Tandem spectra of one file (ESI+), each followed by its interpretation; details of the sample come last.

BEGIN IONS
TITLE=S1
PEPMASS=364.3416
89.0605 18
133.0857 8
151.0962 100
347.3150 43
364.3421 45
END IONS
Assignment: Peaks explained: 347.3150 C20H43O4+, 151.0962 C6H15O4+. Likely 2-[2-(2-tetradecoxyethoxy)ethoxy]ethanol, CCCCCCCCCCCCCCOCCOCCOCCO or a close isomer (C20H42O4, [M+NH4]+). Elutes at 2.8 min.
Chance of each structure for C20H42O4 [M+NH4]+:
72% 2-[2-(2-tetradecoxyethoxy)ethoxy]ethanol, CCCCCCCCCCCCCCOCCOCCOCCO
28% none of these

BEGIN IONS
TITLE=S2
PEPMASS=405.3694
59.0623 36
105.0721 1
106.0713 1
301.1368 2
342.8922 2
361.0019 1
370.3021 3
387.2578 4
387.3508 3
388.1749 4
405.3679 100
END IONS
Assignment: Best ion formula, uncertain: C22H49N2O4+. Another ion of the same compound would help confirm this. Elutes at 2.8 min.

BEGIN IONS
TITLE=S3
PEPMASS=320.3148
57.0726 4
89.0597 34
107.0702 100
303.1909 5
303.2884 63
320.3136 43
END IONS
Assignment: Assigned ions: 303.2884 C18H39O3+, 107.0702 C4H11O3+. Tentatively 2-(2-tetradecoxyethoxy)ethanol, CCCCCCCCCCCCCCOCCOCCO or a related isomer (C18H38O3, [M+NH4]+). Elutes at 2.8 min.
Chance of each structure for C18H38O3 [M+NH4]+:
62% 2-(2-tetradecoxyethoxy)ethanol, CCCCCCCCCCCCCCOCCOCCO
38% none of these

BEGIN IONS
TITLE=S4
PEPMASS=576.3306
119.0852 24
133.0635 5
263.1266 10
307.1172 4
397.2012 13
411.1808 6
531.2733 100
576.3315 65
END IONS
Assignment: Losses from the precursor: C2H7N to 531.2733. By mass alone: 119.0852 C9H11+. Elutes at 2.8 min.

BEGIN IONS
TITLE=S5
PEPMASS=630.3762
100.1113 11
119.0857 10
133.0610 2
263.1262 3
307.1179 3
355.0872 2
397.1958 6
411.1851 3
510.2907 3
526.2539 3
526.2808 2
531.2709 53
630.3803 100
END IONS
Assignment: By mass alone: 119.0857 C9H11+, 100.1113 C6H14N+. Elutes at 2.8 min.

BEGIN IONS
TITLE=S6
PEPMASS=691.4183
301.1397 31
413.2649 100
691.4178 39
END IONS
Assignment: Best ion formula, uncertain: C40H60NaO8+. This scan alone may not settle the call. Elutes at 2.8 min.

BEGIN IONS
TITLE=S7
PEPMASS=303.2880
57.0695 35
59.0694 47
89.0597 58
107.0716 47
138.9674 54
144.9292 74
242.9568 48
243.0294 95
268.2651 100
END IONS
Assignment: Best ion formula, uncertain: C18H39O3+. Another ion of the same compound would help confirm this. Elutes at 2.8 min.

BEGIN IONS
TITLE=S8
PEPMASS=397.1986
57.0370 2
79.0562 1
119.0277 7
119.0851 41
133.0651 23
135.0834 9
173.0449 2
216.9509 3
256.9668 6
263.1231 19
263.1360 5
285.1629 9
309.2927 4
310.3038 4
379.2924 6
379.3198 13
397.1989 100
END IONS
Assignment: Likely formula C24H28O5 ([M+H]+, ion C24H29O5+). This scan alone may not settle the call. Elutes at 2.8 min.
Chance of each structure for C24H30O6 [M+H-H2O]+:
17% Dimethyldibenzylidene sorbitol, Cc1ccc(C2OC3COC(c4ccc(C)c(C)c4)OC3C(C(O)CO)O2)cc1C
4% Cc1ccc(C)c(C2OC3COC(c4cc(C)ccc4C)OC3C(C(O)CO)O2)c1
79% none of these

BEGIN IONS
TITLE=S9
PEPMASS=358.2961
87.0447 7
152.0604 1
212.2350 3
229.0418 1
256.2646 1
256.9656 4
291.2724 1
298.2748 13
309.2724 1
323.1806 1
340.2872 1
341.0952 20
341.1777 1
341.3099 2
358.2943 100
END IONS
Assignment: Main product ions: 298.2748 C18H36NO2+, 256.2646 C16H34NO+, 87.0447 C4H7O2+. Best ion formula, uncertain: C20H40NO4+. Elutes at 2.9 min.

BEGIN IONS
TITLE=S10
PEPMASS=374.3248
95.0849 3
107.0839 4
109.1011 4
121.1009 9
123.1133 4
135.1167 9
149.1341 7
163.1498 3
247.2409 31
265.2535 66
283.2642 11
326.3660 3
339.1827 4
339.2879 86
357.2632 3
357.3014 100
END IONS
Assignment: Peaks explained: 357.3014 C21H41O4+, 339.2879 C21H39O3+, 265.2535 C18H33O+, 247.2409 C18H31+. Probably MG 18:1, C21H40O4, as [M+NH4]+. Elutes at 2.9 min.

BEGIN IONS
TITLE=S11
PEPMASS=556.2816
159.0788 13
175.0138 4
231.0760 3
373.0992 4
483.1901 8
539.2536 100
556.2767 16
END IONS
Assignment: Losses from the precursor: NH3 to 539.2536. Elutes at 2.9 min.

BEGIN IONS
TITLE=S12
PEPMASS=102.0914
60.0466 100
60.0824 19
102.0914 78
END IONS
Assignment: Best ion formula, uncertain: C5H12NO+. Elutes at 3.0 min.

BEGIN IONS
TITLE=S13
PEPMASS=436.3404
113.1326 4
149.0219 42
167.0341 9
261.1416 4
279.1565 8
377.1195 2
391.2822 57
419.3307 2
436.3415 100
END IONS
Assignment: Tentatively Diisononyl phthalate, CC(C)CCCCCCOC(=O)c1ccccc1C(=O)OCCCCCCC(C)C or a related isomer (C26H42O4, [M+NH4]+). Class: Benzene and substituted derivatives. This scan alone may not settle the call. Elutes at 3.0 min.
Chance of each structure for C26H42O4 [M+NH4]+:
20% Diisononyl phthalate, CC(C)CCCCCCOC(=O)c1ccccc1C(=O)OCCCCCCC(C)C
4% 2-octadecoxycarbonylbenzoic acid, CCCCCCCCCCCCCCCCCCOC(=O)c1ccccc1C(=O)O
3% Dinonyl phthalate, CCCCCCCCCOC(=O)c1ccccc1C(=O)OCCCCCCCCC
3% 2-(11-methylheptadecoxycarbonyl)benzoic acid, CCCCCCC(C)CCCCCCCCCCOC(=O)c1ccccc1C(=O)O
3% Octyl decyl phthalate, CCCCCCCCCCOC(=O)c1ccccc1C(=O)OCCCCCCCC
67% none of these

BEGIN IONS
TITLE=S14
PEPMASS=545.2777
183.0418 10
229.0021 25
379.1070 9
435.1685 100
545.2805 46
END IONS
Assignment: Formula candidates: C27H47O7P2+ (score 0.20, explains 100%). Elutes at 3.0 min.

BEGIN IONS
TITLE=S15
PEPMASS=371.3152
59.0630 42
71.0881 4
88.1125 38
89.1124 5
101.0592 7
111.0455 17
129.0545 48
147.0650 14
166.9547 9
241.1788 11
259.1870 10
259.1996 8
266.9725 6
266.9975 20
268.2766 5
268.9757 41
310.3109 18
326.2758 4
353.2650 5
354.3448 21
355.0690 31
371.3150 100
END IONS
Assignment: Assigned ions: 241.1788 C14H25O3+, 147.0650 C6H11O4+, 129.0545 C6H9O3+. Best ion formula, uncertain: C22H43O4+. Elutes at 3.1 min.

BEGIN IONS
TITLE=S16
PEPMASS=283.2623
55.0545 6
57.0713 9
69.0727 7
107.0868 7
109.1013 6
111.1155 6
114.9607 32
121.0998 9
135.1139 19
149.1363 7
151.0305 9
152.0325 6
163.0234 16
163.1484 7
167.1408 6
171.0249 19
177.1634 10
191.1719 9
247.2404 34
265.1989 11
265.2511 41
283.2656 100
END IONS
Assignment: Losses from the precursor: H2O to 265.2511, 2 H2O to 247.2404. By mass alone: 109.1013 C8H13+, 55.0545 C4H7+. Elutes at 3.1 min.

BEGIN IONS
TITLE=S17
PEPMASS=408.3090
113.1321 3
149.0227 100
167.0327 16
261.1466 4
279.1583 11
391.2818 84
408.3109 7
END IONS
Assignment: Fragment formulas: 391.2818 C24H39O4+, 279.1583 C16H23O4+, 167.0327 C8H7O4+, 149.0227 C8H5O3+. Likely formula C24H38O4 ([M+NH4]+, ion C24H42NO4+). Elutes at 3.1 min.
Chance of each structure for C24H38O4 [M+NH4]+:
30% Bis(2-ethylhexyl) terephthalate, CCCCC(CC)COC(=O)c1ccc(C(=O)OCC(CC)CCCC)cc1
9% bis(2-ethylhexyl) benzene-1,3-dicarboxylate, CCCCC(CC)COC(=O)c1cccc(C(=O)OCC(CC)CCCC)c1
6% dioctyl benzene-1,4-dicarboxylate, CCCCCCCCOC(=O)c1ccc(C(=O)OCCCCCCCC)cc1
4% bis(6-methylheptyl) benzene-1,3-dicarboxylate, CC(C)CCCCCOC(=O)c1cccc(C(=O)OCCCCCC(C)C)c1
4% dioctyl benzene-1,3-dicarboxylate, CCCCCCCCOC(=O)c1cccc(C(=O)OCCCCCCCC)c1
47% none of these

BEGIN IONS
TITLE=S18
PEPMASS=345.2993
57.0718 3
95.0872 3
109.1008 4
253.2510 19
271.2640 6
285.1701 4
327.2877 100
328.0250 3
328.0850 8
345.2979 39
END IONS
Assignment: Main product ions: 327.2877 C20H39O3+, 271.2640 C17H35O2+, 253.2510 C17H33O+. A weak lead: MG 17:0, C20H40O4, [M+H]+. Elutes at 3.1 min.

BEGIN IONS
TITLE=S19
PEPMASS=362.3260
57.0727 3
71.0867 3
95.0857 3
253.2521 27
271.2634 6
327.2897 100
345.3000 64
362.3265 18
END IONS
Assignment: Fragments: 345.3000 C20H41O4+, 327.2897 C20H39O3+, 253.2521 C17H33O+. Probably MG 17:0, C20H40O4, as [M+NH4]+. Elutes at 3.1 min.

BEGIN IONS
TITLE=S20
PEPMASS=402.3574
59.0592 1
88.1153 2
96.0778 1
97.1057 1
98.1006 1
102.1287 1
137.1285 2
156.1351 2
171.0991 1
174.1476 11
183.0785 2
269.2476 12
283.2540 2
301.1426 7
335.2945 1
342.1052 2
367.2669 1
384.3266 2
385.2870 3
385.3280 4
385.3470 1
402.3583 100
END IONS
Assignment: Fragments: 269.2476 C17H33O2+, 174.1476 C9H20NO2+. Best ion formula, uncertain: C23H48NO4+. Elutes at 3.1 min.

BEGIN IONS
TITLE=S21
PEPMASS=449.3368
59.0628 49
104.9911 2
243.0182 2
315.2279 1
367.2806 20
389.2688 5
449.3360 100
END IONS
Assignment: Ion formula C26H45N2O4+; adduct and structure open. Another ion of the same compound would help confirm this. Elutes at 3.1 min.

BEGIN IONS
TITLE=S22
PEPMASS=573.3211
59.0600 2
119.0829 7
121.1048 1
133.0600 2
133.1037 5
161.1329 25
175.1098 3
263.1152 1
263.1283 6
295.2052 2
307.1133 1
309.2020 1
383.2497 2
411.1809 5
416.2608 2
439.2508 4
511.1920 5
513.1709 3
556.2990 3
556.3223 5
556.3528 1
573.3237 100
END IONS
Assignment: By mass alone: 161.1329 C12H17+, 59.0600 C2H7N2+. Elutes at 3.1 min.

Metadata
Organism or sample type: Mus musculus
Material: sciatic nerve
Strain: C57BL/6
Time: 16 weeks of age
Treatment: high-fat diet
Title: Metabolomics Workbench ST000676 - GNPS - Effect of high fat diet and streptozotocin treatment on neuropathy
